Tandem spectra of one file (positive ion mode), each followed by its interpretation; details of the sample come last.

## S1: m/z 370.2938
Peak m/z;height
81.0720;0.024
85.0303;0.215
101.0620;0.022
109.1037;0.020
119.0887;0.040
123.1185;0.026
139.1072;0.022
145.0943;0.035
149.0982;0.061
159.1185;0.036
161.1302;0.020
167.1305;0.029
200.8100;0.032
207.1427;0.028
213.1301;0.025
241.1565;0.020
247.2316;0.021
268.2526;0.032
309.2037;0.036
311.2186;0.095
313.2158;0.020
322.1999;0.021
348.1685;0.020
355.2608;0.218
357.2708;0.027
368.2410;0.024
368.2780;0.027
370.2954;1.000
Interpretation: Ion formula probably C21H40NO4+. RT 6.7 min.

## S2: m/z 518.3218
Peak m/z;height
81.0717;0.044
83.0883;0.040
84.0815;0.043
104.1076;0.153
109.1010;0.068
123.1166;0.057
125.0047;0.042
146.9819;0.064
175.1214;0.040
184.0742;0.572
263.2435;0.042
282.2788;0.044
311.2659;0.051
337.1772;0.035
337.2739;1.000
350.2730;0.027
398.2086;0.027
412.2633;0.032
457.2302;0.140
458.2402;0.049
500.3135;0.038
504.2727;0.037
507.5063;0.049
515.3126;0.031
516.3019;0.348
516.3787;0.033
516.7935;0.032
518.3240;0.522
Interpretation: Likely formula C26H48NO7P ([M+H]+, ion C26H49NO7P+). Class: Glycerophospholipids. RT 7.1 min.
Assigned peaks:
- 518.3240 = C26H49NO7P+ (precursor)
- 337.2739 = C21H37O3+ loss of C5H12NO4P
- 282.2788 = C18H36NO+
- 184.0742 = C5H15NO4P+
- 123.1166 = C9H15+
- 109.1010 = C8H13+
- 104.1076 = C5H14NO+
- 84.0815 = C5H10N+

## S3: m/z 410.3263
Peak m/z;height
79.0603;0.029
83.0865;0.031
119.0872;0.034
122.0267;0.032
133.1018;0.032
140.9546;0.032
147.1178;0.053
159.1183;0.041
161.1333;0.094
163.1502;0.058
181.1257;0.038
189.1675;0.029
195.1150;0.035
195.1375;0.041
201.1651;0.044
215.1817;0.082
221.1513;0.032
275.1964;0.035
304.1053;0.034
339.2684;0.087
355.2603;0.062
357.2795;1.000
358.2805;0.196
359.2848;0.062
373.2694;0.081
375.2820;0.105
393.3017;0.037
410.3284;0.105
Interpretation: Likely ChenoDeoxyCholic acid, CC(CCC(=O)O)C1CCC2C3C(O)CC4CC(O)CCC4(C)C3CCC12C or a close isomer (C24H40O4, [M+NH4]+). Class: Steroids and steroid derivatives. A better scan would help confirm this. RT 6.8 min.
Assigned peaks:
- 410.3284 = C24H44NO4+ (precursor)
- 357.2795 = C24H37O2+ loss of 2 H2O + NH3
- 339.2684 = C24H35O+ loss of H9NO3
- 195.1375 = C12H19O2+
- 161.1333 = C12H17+
- 147.1178 = C11H15+
Ranked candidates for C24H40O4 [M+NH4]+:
- Deoxycholic acid, CC(CCC(=O)O)C1CCC2C3CCC4CC(O)CCC4(C)C3CC(O)C12C (0.30)
- ChenoDeoxyCholic acid, CC(CCC(=O)O)C1CCC2C3C(O)CC4CC(O)CCC4(C)C3CCC12C (0.08)
- Hyodeoxycholic acid, CC(CCC(=O)O)C1CCC2C3CC(O)C4CC(O)CCC4(C)C3CCC12C (0.08)
- CC(CCC(=O)O)C1CCC2C3CCC4CC(O)CCC4(C)C3C(O)CC12C (0.04)
- other (0.50)

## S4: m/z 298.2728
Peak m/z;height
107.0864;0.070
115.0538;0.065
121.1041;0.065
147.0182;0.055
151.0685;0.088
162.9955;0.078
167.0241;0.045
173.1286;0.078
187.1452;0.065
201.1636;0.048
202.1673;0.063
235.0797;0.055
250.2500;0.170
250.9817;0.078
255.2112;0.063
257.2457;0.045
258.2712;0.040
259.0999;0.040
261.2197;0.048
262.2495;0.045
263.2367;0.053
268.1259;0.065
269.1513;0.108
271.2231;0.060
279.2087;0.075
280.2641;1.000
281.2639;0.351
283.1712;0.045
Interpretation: Likely formula C18H35NO2 ([M+H]+, ion C18H36NO2+). RT 6.5 min.
Assigned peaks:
- 280.2641 = C18H34NO+ loss of H2O
- 263.2367 = C18H31O+ loss of H2O + NH3
- 107.0864 = C8H11+ loss of C10H25NO2

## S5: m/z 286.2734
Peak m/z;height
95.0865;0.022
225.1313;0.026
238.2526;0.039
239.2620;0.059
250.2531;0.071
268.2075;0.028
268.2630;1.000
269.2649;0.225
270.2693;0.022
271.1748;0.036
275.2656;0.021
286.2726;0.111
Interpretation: Likely formula C17H35NO2 ([M+H]+, ion C17H36NO2+). A better scan would help confirm this. RT 6.6 min.
Assigned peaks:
- 286.2726 = C17H36NO2+ (precursor)
- 268.2630 = C17H34NO+ loss of H2O
- 250.2531 = C17H32N+ loss of 2 H2O

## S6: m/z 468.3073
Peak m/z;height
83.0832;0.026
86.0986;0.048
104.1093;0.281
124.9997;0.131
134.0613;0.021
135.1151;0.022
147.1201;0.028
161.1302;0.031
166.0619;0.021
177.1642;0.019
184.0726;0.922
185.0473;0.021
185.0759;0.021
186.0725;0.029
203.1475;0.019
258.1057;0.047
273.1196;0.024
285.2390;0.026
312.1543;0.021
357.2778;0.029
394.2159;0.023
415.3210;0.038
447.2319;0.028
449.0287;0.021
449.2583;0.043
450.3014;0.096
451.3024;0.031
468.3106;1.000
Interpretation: The ion is C22H47NO7P+. Class: Glycerophospholipids. A better scan would help confirm this. RT 6.7 min.
Assigned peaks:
- 468.3106 = C22H47NO7P+ (precursor)
- 184.0726 = C5H15NO4P+
- 124.9997 = C2H6O4P+

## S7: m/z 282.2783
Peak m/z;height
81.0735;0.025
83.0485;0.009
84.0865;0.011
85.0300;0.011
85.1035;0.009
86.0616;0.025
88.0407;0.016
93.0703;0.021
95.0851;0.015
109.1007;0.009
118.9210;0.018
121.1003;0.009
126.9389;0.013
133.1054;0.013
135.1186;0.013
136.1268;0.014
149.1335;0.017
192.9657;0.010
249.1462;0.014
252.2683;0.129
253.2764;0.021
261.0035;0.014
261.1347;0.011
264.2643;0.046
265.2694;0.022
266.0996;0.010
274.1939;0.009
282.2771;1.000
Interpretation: Precursor loses CH2O to 252.2683. Fragments with one fitting formula: 109.1007 C8H13+, 95.0851 C7H11+. No confident formula. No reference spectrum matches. RT 7.0 min.

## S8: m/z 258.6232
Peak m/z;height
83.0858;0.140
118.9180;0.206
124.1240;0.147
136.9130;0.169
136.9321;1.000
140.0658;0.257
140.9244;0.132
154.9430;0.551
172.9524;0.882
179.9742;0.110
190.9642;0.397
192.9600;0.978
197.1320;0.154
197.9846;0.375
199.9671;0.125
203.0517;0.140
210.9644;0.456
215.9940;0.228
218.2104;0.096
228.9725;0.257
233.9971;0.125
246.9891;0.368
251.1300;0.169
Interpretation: Likely inorganic or metal-containing ion. RT 7.2 min.

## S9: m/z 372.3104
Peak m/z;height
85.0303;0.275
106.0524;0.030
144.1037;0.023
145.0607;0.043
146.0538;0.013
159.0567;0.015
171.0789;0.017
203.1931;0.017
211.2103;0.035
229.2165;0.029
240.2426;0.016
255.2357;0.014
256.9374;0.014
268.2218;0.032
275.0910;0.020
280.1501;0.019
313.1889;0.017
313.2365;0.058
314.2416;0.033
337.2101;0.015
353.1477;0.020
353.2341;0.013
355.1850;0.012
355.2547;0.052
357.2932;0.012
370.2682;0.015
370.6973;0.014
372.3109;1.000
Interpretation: The ion is C21H42NO4+. RT 7.1 min.

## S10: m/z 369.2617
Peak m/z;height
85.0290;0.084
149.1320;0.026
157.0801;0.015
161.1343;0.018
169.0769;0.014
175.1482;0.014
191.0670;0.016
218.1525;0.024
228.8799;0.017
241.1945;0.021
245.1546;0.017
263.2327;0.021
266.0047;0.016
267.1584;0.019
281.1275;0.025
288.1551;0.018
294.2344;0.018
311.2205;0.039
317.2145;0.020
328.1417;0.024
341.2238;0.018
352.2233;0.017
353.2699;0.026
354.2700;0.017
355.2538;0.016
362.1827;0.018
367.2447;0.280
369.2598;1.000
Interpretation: Ion formula probably C19H38NaO5+. Another ion of the same compound would help confirm this. RT 6.8 min.

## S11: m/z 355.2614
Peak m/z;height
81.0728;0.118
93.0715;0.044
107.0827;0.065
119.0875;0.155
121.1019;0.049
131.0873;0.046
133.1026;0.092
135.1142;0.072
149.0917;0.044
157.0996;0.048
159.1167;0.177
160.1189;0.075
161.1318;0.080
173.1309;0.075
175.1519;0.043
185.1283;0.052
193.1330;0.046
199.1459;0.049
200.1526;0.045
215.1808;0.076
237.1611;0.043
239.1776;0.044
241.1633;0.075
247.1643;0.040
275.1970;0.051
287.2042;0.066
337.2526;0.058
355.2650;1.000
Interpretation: The ion is C24H35O2+. A better scan would help confirm this. RT 6.5 min.

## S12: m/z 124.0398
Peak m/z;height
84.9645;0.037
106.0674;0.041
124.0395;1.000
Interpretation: Ion formula probably C6H6NO2+. A better scan would help confirm this. RT 6.9 min.

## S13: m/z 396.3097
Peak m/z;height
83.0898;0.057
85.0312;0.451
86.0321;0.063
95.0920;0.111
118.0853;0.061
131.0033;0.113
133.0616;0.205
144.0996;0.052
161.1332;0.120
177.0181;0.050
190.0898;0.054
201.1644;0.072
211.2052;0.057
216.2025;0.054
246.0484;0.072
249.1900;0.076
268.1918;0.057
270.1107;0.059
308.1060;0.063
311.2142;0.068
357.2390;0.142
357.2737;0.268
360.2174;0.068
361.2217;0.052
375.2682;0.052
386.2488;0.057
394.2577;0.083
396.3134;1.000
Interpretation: Ion formula probably C23H42NO4+. Much of the strong signal is not assigned to this ion. RT 7.0 min.

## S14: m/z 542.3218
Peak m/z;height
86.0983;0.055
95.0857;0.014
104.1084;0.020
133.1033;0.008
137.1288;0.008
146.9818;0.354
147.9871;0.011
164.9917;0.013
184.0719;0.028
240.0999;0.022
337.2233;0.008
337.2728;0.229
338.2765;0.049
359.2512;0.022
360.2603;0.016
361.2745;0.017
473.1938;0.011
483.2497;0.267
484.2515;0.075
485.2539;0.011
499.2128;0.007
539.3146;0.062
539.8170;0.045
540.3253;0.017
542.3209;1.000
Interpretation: Likely formula C26H50NO7P ([M+Na]+, ion C26H50NNaO7P+). Class: Glycerophospholipids. RT 7.1 min.
Assigned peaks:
- 542.3209 = C26H50NNaO7P+ (precursor)
- 483.2497 = C23H41NaO7P+ loss of C3H9N
- 361.2745 = C23H37O3+ loss of C3H13NNaO4P
- 146.9818 = C2H5NaO4P+

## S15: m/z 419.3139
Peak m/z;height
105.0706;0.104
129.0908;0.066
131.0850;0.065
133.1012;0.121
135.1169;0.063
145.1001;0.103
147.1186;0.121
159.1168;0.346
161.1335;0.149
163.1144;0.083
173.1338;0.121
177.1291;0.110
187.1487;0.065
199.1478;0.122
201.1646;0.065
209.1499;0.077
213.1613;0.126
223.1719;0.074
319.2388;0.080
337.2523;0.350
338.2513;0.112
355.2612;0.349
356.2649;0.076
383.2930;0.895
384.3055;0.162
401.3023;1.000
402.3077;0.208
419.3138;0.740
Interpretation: The ion is C26H43O4+. A better scan would help confirm this. RT 7.0 min.

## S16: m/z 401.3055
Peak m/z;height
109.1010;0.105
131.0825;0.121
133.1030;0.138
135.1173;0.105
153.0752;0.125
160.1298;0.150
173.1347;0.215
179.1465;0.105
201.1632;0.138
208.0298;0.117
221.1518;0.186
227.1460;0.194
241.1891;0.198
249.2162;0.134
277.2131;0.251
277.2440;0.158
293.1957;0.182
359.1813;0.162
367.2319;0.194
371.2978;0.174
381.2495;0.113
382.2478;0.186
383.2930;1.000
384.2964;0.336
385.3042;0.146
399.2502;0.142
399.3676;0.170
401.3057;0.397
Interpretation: Ion formula probably C26H41O3+. Much of the strong signal is not assigned to this ion. RT 6.6 min.

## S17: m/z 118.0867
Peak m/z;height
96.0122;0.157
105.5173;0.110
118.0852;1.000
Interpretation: Ion formula probably C5H12NO2+. A better scan would help confirm this. RT 6.8 min.

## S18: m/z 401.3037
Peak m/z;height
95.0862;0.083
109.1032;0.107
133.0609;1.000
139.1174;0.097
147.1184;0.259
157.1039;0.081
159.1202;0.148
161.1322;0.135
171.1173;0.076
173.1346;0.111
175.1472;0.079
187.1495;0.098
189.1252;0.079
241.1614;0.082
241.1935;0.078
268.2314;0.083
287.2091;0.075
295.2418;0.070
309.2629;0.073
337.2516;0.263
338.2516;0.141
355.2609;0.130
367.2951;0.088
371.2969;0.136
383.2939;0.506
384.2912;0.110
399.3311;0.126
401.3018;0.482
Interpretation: The ion is C26H41O3+. RT 7.0 min.

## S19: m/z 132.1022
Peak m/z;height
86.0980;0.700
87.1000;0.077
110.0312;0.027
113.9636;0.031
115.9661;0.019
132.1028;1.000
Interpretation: The ion is C6H14NO2+. A better scan would help confirm this. RT 6.6 min.

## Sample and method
Organism: Mus musculus
Instrument: maXis
Preparation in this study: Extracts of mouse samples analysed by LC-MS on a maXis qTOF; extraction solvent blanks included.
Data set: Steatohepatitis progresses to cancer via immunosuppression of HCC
